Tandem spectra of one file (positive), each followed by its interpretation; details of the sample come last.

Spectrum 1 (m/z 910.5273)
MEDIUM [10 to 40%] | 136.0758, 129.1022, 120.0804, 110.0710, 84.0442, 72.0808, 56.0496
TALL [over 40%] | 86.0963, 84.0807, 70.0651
Fragments with one fitting formula: 136.0758 C8H10NO+, 129.1022 C6H13N2O+, 120.0804 C8H10N+, 110.0710 C5H8N3+, 86.0963 C5H12N+, 84.0807 C5H10N+, 84.0442 C4H6NO+, 72.0808 C4H10N+, 70.0651 C4H8N+, 56.0496 C3H6N+. Formula: undetermined. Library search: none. Elutes at 293 s.

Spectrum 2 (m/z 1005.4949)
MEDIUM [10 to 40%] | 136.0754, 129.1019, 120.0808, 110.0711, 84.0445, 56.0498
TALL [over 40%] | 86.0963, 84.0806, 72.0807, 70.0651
Fragments with one fitting formula: 136.0754 C8H10NO+, 129.1019 C6H13N2O+, 120.0808 C8H10N+, 110.0711 C5H8N3+, 86.0963 C5H12N+, 84.0806 C5H10N+, 84.0445 C4H6NO+, 72.0807 C4H10N+, 70.0651 C4H8N+, 56.0498 C3H6N+. Formula: undetermined. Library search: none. Elutes at 305 s.

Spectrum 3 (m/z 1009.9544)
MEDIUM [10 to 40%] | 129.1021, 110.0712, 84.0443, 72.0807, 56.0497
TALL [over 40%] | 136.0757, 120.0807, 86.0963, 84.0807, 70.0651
Fragments with one fitting formula: 136.0757 C8H10NO+, 129.1021 C6H13N2O+, 120.0807 C8H10N+, 110.0712 C5H8N3+, 86.0963 C5H12N+, 84.0807 C5H10N+, 84.0443 C4H6NO+, 72.0807 C4H10N+, 70.0651 C4H8N+, 56.0497 C3H6N+. Formula: undetermined. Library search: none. Elutes at 298 s.

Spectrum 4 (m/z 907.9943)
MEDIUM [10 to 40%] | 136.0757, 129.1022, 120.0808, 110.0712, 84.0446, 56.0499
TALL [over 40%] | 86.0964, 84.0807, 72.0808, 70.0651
Fragments with one fitting formula: 136.0757 C8H10NO+, 129.1022 C6H13N2O+, 120.0808 C8H10N+, 110.0712 C5H8N3+, 86.0964 C5H12N+, 84.0807 C5H10N+, 84.0446 C4H6NO+, 72.0808 C4H10N+, 70.0651 C4H8N+, 56.0499 C3H6N+. Formula: undetermined. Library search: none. Elutes at 311 s.

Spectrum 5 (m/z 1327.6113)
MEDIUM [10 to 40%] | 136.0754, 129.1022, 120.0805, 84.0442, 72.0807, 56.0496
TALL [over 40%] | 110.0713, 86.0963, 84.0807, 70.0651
Fragments with one fitting formula: 136.0754 C8H10NO+, 129.1022 C6H13N2O+, 120.0805 C8H10N+, 110.0713 C5H8N3+, 86.0963 C5H12N+, 84.0807 C5H10N+, 84.0442 C4H6NO+, 72.0807 C4H10N+, 70.0651 C4H8N+, 56.0496 C3H6N+. Formula: undetermined. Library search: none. Elutes at 294 s.

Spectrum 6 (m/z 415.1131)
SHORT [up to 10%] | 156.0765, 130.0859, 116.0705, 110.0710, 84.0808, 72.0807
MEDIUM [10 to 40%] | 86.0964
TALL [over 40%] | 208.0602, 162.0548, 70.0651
Best ion formula, uncertain: C20H19N2O8+. Elutes at 204 s.
Annotated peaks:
  70.0651 C4H8N+
  72.0807 C4H10N+
  84.0808 C5H10N+
  116.0705 C5H10NO2+
  162.0548 C9H8NO2+
  208.0602 C10H10NO4+

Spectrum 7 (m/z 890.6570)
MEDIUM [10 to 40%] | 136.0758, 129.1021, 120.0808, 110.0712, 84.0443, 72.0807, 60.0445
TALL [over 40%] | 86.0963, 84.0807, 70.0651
Fragments with one fitting formula: 136.0758 C8H10NO+, 129.1021 C6H13N2O+, 120.0808 C8H10N+, 110.0712 C5H8N3+, 86.0963 C5H12N+, 84.0807 C5H10N+, 84.0443 C4H6NO+, 72.0807 C4H10N+, 70.0651 C4H8N+, 60.0445 C2H6NO+. Formula: undetermined. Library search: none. Elutes at 291 s.

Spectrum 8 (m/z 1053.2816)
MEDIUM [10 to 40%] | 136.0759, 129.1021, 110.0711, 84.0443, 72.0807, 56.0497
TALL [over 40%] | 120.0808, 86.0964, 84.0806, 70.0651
Fragments with one fitting formula: 136.0759 C8H10NO+, 129.1021 C6H13N2O+, 120.0808 C8H10N+, 110.0711 C5H8N3+, 86.0964 C5H12N+, 84.0806 C5H10N+, 84.0443 C4H6NO+, 72.0807 C4H10N+, 70.0651 C4H8N+, 56.0497 C3H6N+. Formula: undetermined. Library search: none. Elutes at 300 s.

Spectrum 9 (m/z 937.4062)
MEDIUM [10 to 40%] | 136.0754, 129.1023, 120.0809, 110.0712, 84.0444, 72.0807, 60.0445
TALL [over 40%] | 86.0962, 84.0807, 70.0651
Fragments with one fitting formula: 136.0754 C8H10NO+, 129.1023 C6H13N2O+, 120.0809 C8H10N+, 110.0712 C5H8N3+, 86.0962 C5H12N+, 84.0807 C5H10N+, 84.0444 C4H6NO+, 72.0807 C4H10N+, 70.0651 C4H8N+, 60.0445 C2H6NO+. Formula: undetermined. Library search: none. Elutes at 294 s.

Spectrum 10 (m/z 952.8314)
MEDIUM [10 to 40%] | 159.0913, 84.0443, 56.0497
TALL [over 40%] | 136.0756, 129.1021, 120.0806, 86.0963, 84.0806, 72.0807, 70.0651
Fragments with one fitting formula: 159.0913 C10H11N2+, 136.0756 C8H10NO+, 129.1021 C6H13N2O+, 120.0806 C8H10N+, 86.0963 C5H12N+, 84.0806 C5H10N+, 84.0443 C4H6NO+, 72.0807 C4H10N+, 70.0651 C4H8N+, 56.0497 C3H6N+. Formula: undetermined. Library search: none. Elutes at 298 s.

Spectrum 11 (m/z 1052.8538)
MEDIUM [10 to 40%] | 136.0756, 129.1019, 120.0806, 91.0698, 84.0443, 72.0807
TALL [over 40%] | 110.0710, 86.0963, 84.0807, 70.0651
Fragments with one fitting formula: 136.0756 C8H10NO+, 129.1019 C6H13N2O+, 120.0806 C8H10N+, 110.0710 C5H8N3+, 86.0963 C5H12N+, 84.0807 C5H10N+, 84.0443 C4H6NO+, 72.0807 C4H10N+, 70.0651 C4H8N+. Formula: undetermined. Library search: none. Elutes at 294 s.

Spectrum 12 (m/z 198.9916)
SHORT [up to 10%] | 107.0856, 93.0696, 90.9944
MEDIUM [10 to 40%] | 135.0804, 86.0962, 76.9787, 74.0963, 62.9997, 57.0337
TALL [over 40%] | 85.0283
Fragments with one fitting formula: 57.0337 C3H5O+. Formula: undetermined. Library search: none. Elutes at 232 s.

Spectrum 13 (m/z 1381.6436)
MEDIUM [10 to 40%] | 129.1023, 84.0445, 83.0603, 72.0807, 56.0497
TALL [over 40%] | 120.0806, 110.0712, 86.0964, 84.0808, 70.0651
Fragments with one fitting formula: 129.1023 C6H13N2O+, 120.0806 C8H10N+, 110.0712 C5H8N3+, 86.0964 C5H12N+, 84.0808 C5H10N+, 84.0445 C4H6NO+, 83.0603 C4H7N2+, 72.0807 C4H10N+, 70.0651 C4H8N+, 56.0497 C3H6N+. Formula: undetermined. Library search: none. Elutes at 293 s.

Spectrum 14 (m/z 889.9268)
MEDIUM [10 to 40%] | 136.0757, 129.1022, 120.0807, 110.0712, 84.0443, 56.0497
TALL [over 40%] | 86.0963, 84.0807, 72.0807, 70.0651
Fragments with one fitting formula: 136.0757 C8H10NO+, 129.1022 C6H13N2O+, 120.0807 C8H10N+, 110.0712 C5H8N3+, 86.0963 C5H12N+, 84.0807 C5H10N+, 84.0443 C4H6NO+, 72.0807 C4H10N+, 70.0651 C4H8N+, 56.0497 C3H6N+. Formula: undetermined. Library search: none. Elutes at 296 s.

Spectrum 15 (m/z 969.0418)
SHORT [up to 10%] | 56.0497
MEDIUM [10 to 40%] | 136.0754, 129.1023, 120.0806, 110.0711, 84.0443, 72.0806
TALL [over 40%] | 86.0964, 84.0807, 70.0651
Fragments with one fitting formula: 136.0754 C8H10NO+, 129.1023 C6H13N2O+, 120.0806 C8H10N+, 110.0711 C5H8N3+, 86.0964 C5H12N+, 84.0807 C5H10N+, 84.0443 C4H6NO+, 72.0806 C4H10N+, 70.0651 C4H8N+, 56.0497 C3H6N+. Formula: undetermined. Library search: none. Elutes at 293 s.

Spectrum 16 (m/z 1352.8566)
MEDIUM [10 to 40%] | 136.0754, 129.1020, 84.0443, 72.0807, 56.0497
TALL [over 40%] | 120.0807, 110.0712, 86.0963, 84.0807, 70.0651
Best ion formula, uncertain: C66H115N13NaO15+. This ion alone may not settle the call. Elutes at 293 s.
Annotated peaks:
  56.0497 C3H6N+
  70.0651 C4H8N+
  72.0807 C4H10N+
  84.0443 C4H6NO+
  84.0807 C5H10N+
  86.0963 C5H12N+
  110.0712 C5H8N3+
  120.0807 C8H10N+
  129.1020 C6H13N2O+
  136.0754 C8H10NO+

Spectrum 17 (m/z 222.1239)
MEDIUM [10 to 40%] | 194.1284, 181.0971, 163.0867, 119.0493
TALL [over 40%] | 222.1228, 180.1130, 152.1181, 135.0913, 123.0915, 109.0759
Precursor loses CO to 194.1284, C2H2O to 180.1130. Fragments with one fitting formula: 152.1181 C8H14N3+, 135.0913 C8H11N2+, 123.0915 C7H11N2+, 109.0759 C6H9N2+. Tentative formulas, best first: C11H16N3O2+, score 0.26. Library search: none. Elutes at 196 s.

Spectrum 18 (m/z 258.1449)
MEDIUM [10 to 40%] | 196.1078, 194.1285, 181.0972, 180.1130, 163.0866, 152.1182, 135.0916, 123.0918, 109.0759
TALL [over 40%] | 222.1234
Best ion formula, uncertain: C11H20N3O4+. Elutes at 197 s.
Annotated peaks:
  109.0759 C6H9N2+
  123.0918 C7H11N2+
  135.0916 C8H11N2+
  152.1182 C8H14N3+
  163.0866 C9H11N2O+ loss of C2H9NO3
  180.1130 C9H14N3O+ loss of C2H6O3
  181.0972 C9H13N2O2+ loss of C2H7NO2
  194.1285 C10H16N3O+ loss of CH2O2 + H2O
  196.1078 C9H14N3O2+ loss of C2H6O2
  222.1234 C11H16N3O2+ loss of 2 H2O

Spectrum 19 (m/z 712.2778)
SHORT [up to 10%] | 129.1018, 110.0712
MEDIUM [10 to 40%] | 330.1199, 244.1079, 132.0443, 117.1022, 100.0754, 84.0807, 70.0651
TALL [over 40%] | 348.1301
Fragments with one fitting formula: 117.1022 C5H13N2O+, 110.0712 C5H8N3+, 100.0754 C5H10NO+, 84.0807 C5H10N+, 70.0651 C4H8N+. Formula: undetermined. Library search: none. Elutes at 208 s.

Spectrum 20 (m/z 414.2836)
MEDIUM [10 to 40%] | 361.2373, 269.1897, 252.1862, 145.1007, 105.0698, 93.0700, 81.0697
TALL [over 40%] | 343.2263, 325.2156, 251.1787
Ion C22H40NO6+, likely [M+NH4]+ of C22H36O6; structure open. Class: Steroids and steroid derivatives. Elutes at 284 s.
Annotated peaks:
  81.0697 C6H9+
  93.0700 C7H9+
  105.0698 C8H9+
  145.1007 C11H13+
  251.1787 C19H23+
  252.1862 C19H24+•
  269.1897 C19H25O+
  325.2156 C22H29O2+ loss of H11NO4
  343.2263 C22H31O3+ loss of H9NO3
  361.2373 C22H33O4+ loss of 2 H2O + NH3

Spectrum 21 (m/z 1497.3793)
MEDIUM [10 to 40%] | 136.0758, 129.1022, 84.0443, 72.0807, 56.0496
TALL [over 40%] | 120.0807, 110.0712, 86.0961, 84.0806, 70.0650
Fragments with one fitting formula: 136.0758 C8H10NO+, 129.1022 C6H13N2O+, 120.0807 C8H10N+, 110.0712 C5H8N3+, 86.0961 C5H12N+, 84.0806 C5H10N+, 84.0443 C4H6NO+, 72.0807 C4H10N+, 70.0650 C4H8N+, 56.0496 C3H6N+. Formula: undetermined. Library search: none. Elutes at 299 s.

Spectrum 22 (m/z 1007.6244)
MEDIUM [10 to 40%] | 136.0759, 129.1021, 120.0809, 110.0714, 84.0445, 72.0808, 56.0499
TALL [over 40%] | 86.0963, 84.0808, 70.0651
Fragments with one fitting formula: 136.0759 C8H10NO+, 129.1021 C6H13N2O+, 120.0809 C8H10N+, 110.0714 C5H8N3+, 86.0963 C5H12N+, 84.0808 C5H10N+, 84.0445 C4H6NO+, 72.0808 C4H10N+, 70.0651 C4H8N+, 56.0499 C3H6N+. Formula: undetermined. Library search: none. Elutes at 306 s.

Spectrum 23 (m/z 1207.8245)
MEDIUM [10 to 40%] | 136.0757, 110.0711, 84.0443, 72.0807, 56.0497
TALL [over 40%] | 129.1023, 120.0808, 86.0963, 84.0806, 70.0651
Fragments with one fitting formula: 136.0757 C8H10NO+, 129.1023 C6H13N2O+, 120.0808 C8H10N+, 110.0711 C5H8N3+, 86.0963 C5H12N+, 84.0806 C5H10N+, 84.0443 C4H6NO+, 72.0807 C4H10N+, 70.0651 C4H8N+, 56.0497 C3H6N+. Formula: undetermined. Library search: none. Elutes at 297 s.

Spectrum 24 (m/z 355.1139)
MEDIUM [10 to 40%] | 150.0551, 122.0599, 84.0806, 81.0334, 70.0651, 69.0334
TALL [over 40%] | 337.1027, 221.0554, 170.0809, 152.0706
Best ion formula, uncertain: C15H19N2O8+. Elutes at 183 s.
Annotated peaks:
  69.0334 C4H5O+
  70.0651 C4H8N+
  81.0334 C5H5O+
  84.0806 C5H10N+
  122.0599 C7H8NO+
  150.0551 C8H8NO2+
  152.0706 C8H10NO2+
  170.0809 C8H12NO3+
  221.0554 C10H9N2O4+
  337.1027 C15H17N2O7+ loss of H2O

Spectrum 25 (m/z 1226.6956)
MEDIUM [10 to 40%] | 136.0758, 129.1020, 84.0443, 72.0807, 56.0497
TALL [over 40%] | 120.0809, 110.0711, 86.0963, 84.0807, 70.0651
Fragments with one fitting formula: 136.0758 C8H10NO+, 129.1020 C6H13N2O+, 120.0809 C8H10N+, 110.0711 C5H8N3+, 86.0963 C5H12N+, 84.0807 C5H10N+, 84.0443 C4H6NO+, 72.0807 C4H10N+, 70.0651 C4H8N+, 56.0497 C3H6N+. Formula: undetermined. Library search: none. Elutes at 295 s.

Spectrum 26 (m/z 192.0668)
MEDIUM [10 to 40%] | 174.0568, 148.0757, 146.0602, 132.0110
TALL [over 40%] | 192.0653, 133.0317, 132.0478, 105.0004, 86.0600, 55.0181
Precursor loses H2O to 174.0568. Fragments with one fitting formula: 86.0600 C4H8NO+, 55.0181 C3H3O+. Formula: undetermined. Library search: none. Elutes at 162 s.

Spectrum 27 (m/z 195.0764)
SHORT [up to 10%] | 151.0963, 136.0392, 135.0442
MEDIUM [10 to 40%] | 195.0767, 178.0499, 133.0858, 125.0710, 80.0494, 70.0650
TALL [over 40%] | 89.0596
Ion C9H11N2O3+, likely [M+H]+ of C9H10N2O3; structure open. Elutes at 79 s.

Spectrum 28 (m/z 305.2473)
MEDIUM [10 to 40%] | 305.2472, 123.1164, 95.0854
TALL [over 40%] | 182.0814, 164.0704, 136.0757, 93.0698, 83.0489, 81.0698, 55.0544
Fragments with one fitting formula: 123.1164 C9H15+, 95.0854 C7H11+, 93.0698 C7H9+, 83.0489 C5H7O+, 81.0698 C6H9+, 55.0544 C4H7+. Formula: undetermined. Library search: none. Elutes at 270 s.

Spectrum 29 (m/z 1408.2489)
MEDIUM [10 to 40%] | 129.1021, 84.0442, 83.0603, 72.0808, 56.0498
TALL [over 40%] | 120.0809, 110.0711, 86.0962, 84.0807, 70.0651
Fragments with one fitting formula: 129.1021 C6H13N2O+, 120.0809 C8H10N+, 110.0711 C5H8N3+, 86.0962 C5H12N+, 84.0807 C5H10N+, 84.0442 C4H6NO+, 83.0603 C4H7N2+, 72.0808 C4H10N+, 70.0651 C4H8N+, 56.0498 C3H6N+. Formula: undetermined. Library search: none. Elutes at 294 s.

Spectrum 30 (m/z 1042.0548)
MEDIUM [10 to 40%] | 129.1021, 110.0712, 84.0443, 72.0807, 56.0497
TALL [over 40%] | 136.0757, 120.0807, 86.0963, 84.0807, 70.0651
Fragments with one fitting formula: 136.0757 C8H10NO+, 129.1021 C6H13N2O+, 120.0807 C8H10N+, 110.0712 C5H8N3+, 86.0963 C5H12N+, 84.0807 C5H10N+, 84.0443 C4H6NO+, 72.0807 C4H10N+, 70.0651 C4H8N+, 56.0497 C3H6N+. Formula: undetermined. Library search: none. Elutes at 300 s.

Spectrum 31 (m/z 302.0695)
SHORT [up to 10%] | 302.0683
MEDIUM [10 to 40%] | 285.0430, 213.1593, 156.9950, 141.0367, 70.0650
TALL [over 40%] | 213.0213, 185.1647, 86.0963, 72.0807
Precursor loses NH3 to 285.0430. Tentative formulas, best first: C12H16NO6S+, score 0.73. If right, neutral C12H15NO6S, [M+H]+. Under C12H16NO6S+: fragment formulas: 285.0430 C12H13O6S+, 213.0213 C9H9O4S+, 156.9950 C6H5O3S+, 141.0367 C7H9OS+, 86.0963 C5H12N+, 72.0807 C4H10N+, 70.0650 C4H8N+. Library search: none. Elutes at 189 s.

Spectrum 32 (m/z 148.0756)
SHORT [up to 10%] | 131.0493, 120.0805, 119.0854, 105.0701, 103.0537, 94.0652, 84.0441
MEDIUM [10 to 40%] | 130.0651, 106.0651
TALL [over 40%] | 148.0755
[M+H]+ of C9H9NO, probably O=C1CCc2ccccc2N1. Class: Quinolines and derivatives. Elutes at 271 s.
Chance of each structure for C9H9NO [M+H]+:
  O=C1CCc2ccccc2N1: 0.71
  other: 0.29
Annotated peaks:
  84.0441 C4H6NO+ loss of C5H4
  94.0652 C6H8N+ loss of C3H2O
  103.0537 C8H7+ loss of CH3NO
  105.0701 C8H9+ loss of HNCO
  106.0651 C7H8N+ loss of C2H2O
  120.0805 C8H10N+ loss of CO
  130.0651 C9H8N+ loss of H2O
  131.0493 C9H7O+ loss of NH3
  148.0755 precursor

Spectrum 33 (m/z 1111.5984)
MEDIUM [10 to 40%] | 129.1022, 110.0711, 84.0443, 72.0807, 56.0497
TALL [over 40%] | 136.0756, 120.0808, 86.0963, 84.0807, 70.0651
Best ion formula, uncertain: C52H84N10NaO15+. This ion alone may not settle the call. Elutes at 300 s.
Annotated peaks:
  56.0497 C3H6N+
  70.0651 C4H8N+
  72.0807 C4H10N+
  84.0443 C4H6NO+
  84.0807 C5H10N+
  86.0963 C5H12N+
  110.0711 C5H8N3+
  120.0808 C8H10N+
  129.1022 C6H13N2O+
  136.0756 C8H10NO+

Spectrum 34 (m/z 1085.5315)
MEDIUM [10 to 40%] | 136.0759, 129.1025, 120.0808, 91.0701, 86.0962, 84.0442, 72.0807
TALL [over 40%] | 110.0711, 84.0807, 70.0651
Fragments with one fitting formula: 136.0759 C8H10NO+, 129.1025 C6H13N2O+, 120.0808 C8H10N+, 110.0711 C5H8N3+, 86.0962 C5H12N+, 84.0807 C5H10N+, 84.0442 C4H6NO+, 72.0807 C4H10N+, 70.0651 C4H8N+. Formula: undetermined. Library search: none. Elutes at 292 s.

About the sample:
Organism: Mus musculus
Acquired on: Q Exactive
Material: cecum
Extract: 70% methanol
Project: BAAT knockout mouse metabolome
